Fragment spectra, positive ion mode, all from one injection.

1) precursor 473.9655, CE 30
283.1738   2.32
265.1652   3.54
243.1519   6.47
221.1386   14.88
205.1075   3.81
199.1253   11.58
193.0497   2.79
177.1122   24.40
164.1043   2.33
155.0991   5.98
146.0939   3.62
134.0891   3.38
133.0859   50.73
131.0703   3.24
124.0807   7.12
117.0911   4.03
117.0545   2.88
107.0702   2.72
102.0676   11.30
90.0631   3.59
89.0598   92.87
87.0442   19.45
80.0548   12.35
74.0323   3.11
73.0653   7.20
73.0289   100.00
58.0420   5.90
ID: Fragments with one fitting formula: 89.0598 C4H9O2+, 87.0442 C4H7O2+, 73.0653 C4H9O+, 73.0289 C3H5O2+. Commonly read as 89.0598 (polyethylene glycol unit), though other structures fit. The spectrum may be mixed. Eluted at 608 s.

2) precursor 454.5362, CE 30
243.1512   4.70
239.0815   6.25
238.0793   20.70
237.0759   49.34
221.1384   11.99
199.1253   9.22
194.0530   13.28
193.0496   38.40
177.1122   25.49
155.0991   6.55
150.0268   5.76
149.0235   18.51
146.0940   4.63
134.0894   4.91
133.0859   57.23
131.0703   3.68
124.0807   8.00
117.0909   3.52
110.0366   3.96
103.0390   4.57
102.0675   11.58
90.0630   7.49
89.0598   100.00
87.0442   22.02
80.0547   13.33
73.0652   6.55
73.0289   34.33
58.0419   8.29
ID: Fragments with one fitting formula: 89.0598 C4H9O2+, 87.0442 C4H7O2+, 73.0652 C4H9O+, 73.0289 C3H5O2+. Commonly read as 89.0598 (polyethylene glycol unit), though other structures fit. The spectrum may be mixed. Eluted at 608 s.

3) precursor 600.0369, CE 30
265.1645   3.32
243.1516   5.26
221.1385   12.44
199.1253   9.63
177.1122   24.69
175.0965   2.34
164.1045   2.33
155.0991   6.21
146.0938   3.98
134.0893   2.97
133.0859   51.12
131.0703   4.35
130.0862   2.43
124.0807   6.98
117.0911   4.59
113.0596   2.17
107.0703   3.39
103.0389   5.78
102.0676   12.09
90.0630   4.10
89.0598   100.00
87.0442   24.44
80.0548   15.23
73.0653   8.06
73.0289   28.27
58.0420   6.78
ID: Fragments with one fitting formula: 103.0389 C4H7O3+, 89.0598 C4H9O2+, 87.0442 C4H7O2+, 73.0653 C4H9O+, 73.0289 C3H5O2+. Commonly read as 89.0598 (polyethylene glycol unit), though other structures fit. The spectrum may be mixed. Eluted at 607 s.

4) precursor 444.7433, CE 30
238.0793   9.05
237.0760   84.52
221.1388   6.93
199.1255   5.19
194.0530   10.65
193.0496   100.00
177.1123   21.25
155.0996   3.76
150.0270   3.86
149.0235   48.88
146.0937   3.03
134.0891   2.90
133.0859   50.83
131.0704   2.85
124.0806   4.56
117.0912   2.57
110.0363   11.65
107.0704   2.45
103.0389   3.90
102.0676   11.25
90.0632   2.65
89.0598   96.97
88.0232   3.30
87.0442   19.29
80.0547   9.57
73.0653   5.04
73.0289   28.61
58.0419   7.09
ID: Fragments with one fitting formula: 89.0598 C4H9O2+, 87.0442 C4H7O2+, 73.0653 C4H9O+, 73.0289 C3H5O2+. Commonly read as 89.0598 (polyethylene glycol unit), though other structures fit. The spectrum may be mixed. Eluted at 606 s.

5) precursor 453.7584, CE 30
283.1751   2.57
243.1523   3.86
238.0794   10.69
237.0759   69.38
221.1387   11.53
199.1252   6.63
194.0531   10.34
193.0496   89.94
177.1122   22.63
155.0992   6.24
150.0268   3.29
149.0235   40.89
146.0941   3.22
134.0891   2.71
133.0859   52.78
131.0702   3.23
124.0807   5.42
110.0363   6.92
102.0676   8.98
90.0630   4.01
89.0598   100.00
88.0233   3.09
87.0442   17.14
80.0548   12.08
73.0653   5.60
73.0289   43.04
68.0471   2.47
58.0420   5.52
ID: Fragments with one fitting formula: 89.0598 C4H9O2+, 87.0442 C4H7O2+, 73.0653 C4H9O+, 73.0289 C3H5O2+. Commonly read as 89.0598 (polyethylene glycol unit), though other structures fit. The spectrum may be mixed. Eluted at 606 s.

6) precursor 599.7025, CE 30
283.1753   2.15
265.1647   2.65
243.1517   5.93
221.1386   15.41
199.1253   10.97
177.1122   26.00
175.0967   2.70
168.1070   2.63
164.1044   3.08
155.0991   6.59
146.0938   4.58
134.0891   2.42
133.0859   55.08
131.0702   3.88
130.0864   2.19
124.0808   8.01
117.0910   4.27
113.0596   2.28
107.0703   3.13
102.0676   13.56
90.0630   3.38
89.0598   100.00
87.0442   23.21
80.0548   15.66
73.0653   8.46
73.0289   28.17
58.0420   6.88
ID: Fragments with one fitting formula: 89.0598 C4H9O2+, 87.0442 C4H7O2+, 73.0653 C4H9O+, 73.0289 C3H5O2+. Commonly read as 89.0598 (polyethylene glycol unit), though other structures fit. The spectrum may be mixed. Eluted at 607 s.

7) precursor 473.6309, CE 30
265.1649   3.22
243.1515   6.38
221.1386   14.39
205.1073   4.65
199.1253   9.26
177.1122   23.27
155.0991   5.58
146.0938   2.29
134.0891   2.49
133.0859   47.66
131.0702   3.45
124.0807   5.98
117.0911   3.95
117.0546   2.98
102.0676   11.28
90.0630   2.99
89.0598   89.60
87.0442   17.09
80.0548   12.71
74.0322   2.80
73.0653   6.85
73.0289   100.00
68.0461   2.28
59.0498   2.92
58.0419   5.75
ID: Reads as multiply charged ion. Another ion of the same compound would help confirm this. (p = 0.90) The spectrum may be mixed. Eluted at 608 s.

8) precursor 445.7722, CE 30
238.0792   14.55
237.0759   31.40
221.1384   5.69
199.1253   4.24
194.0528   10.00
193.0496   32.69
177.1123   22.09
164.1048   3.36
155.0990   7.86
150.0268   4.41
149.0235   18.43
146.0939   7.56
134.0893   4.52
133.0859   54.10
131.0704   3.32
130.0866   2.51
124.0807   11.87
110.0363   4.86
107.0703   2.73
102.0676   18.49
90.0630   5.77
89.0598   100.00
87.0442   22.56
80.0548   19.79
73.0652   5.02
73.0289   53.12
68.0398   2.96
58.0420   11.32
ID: Fragments with one fitting formula: 89.0598 C4H9O2+, 87.0442 C4H7O2+, 73.0652 C4H9O+, 73.0289 C3H5O2+. Commonly read as 89.0598 (polyethylene glycol unit), though other structures fit. The spectrum may be mixed. Eluted at 608 s.

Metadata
Mass spectrometer: Thermo Scientific Q Exactive Plus
Repository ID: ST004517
